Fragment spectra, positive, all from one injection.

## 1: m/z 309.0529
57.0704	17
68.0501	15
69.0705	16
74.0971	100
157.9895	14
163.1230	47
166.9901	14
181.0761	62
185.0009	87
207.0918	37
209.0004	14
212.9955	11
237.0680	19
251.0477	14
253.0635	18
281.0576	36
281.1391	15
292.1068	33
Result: Likely iron adduct ion: FeC12H17N2O4+. A better scan would help confirm this. Confidence 0.78. It comes off at 1.5 min.

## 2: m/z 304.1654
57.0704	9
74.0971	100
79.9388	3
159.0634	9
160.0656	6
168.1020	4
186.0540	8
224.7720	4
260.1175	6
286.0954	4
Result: Tentative composition C16H22N3O3+. This ion alone may not settle the call. Confidence 0.86. It comes off at 1.8 min.
Peak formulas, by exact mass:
  57.0704: C4H9+
  74.0971: C4H12N+
  168.1020: C9H14NO2+

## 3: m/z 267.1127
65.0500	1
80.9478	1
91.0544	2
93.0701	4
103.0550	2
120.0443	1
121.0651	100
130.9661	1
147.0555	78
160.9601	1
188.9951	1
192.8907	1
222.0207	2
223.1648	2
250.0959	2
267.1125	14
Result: Ion C16H15N2O2+, likely [M+H]+ of C16H14N2O2; structure open. Confidence 0.89. It comes off at 2.9 min.
Structure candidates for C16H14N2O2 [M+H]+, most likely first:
  0.14 O=c1c2ccccc2ncn1CCc1ccc(O)cc1 (in silico)
  0.06 3-[2-(4-hydroxyphenyl)ethylimino]-1H-indol-2-one, O=C1Nc2ccccc2C1=NCCc1ccc(O)cc1
  0.04 4-(2-quinazolin-4-yloxyethyl)phenol, Oc1ccc(CCOc2ncnc3ccccc23)cc1
  0.76 none of these
Peak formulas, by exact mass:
  93.0701: C7H9+
  121.0651: C8H9O+
  147.0555: C8H7N2O+
  267.1125: precursor

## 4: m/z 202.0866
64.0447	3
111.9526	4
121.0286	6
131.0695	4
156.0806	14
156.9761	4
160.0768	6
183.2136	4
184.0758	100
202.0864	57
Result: Mass differences fit H2O to 184.0758, CH2O2 to 156.0806. Formula candidates: C12H12NO2+ (44% of fragment height). Top candidate: [M+H]+ of C12H11NO2. If C12H12NO2+: assigned ions: 184.0758 C12H10NO+, 160.0768 C10H10NO+, 156.0806 C11H10N+, 121.0286 C7H5O2+. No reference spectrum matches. It comes off at 3.0 min.

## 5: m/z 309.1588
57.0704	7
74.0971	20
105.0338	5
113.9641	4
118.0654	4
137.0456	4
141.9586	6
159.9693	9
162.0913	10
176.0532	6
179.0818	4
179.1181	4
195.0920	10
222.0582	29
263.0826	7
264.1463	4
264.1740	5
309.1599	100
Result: Small ions: 162.0913 C10H12NO+, 118.0654 C8H8N+, 57.0704 C4H9+. Formula: undetermined. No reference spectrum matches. It comes off at 3.0 min.

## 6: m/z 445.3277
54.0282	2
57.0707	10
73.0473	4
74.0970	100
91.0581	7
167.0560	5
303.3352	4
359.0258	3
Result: Tentative composition C23H45N2O6+. This ion alone may not settle the call. Confidence 0.72. It comes off at 3.8 min.
Peak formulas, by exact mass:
  57.0707: C4H9+
  74.0970: C4H12N+
  167.0560: C5H11O6+

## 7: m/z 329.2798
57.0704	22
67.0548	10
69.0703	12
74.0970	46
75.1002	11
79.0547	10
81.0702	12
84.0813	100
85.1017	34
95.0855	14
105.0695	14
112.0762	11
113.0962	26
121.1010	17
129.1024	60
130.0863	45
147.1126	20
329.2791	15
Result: Ion C18H37N2O3+, likely [M+H]+ of C18H36N2O3; structure open. Class: Carboxylic acids and derivatives. Confidence 0.81. It comes off at 3.9 min.
Structure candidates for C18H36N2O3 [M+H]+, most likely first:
  0.28 Lys-C12:0, CCCCCCCCCCCC(=O)NC(CCCCN)C(=O)O
  0.05 Lauroyl Lysine, CCCCCCCCCCCC(=O)NCCCCC(N)C(=O)O
  0.67 none of these
Peak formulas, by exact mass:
  57.0704: C4H9+
  67.0548: C5H7+
  69.0703: C5H9+
  74.0970: C4H12N+
  79.0547: C6H7+
  81.0702: C6H9+
  84.0813: C5H10N+
  85.1017: C6H13+
  95.0855: C7H11+
  105.0695: C8H9+
  112.0762: C6H10NO+
  113.0962: C7H13O+
  121.1010: C9H13+
  129.1024: C6H13N2O+
  130.0863: C6H12NO2+
  147.1126: C6H15N2O2+
  329.2791: precursor

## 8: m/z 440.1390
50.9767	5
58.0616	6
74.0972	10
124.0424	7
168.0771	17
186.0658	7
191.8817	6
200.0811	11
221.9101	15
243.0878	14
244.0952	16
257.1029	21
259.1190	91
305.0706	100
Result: Tentative composition C21H22N5O4S+. Confidence 0.73. It comes off at 4.3 min.
Peak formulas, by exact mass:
  74.0972: C4H12N+
  124.0424: C3H10NO2S+
  168.0771: C7H10N3O2+
  243.0878: C12H11N4O2+
  244.0952: C12H12N4O2+•
  257.1029: C13H13N4O2+
  259.1190: C13H15N4O2+
  305.0706: C13H13N4O3S+

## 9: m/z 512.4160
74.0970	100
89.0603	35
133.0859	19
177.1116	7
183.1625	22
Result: Tentative composition C26H58NO8+. Confidence 0.67. It comes off at 6.1 min.
Peak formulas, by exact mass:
  89.0603: C4H9O2+
  133.0859: C6H13O3+
  177.1116: C8H17O4+

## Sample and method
Organism or sample type: Bacillus subtilis
Study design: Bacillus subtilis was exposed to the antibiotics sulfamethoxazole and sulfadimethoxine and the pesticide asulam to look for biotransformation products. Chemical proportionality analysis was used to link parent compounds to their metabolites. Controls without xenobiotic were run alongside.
Run details: treatment: sulfadimethoxine
Data set: ChemProp2-Xenobiotic Metabolism
Tags: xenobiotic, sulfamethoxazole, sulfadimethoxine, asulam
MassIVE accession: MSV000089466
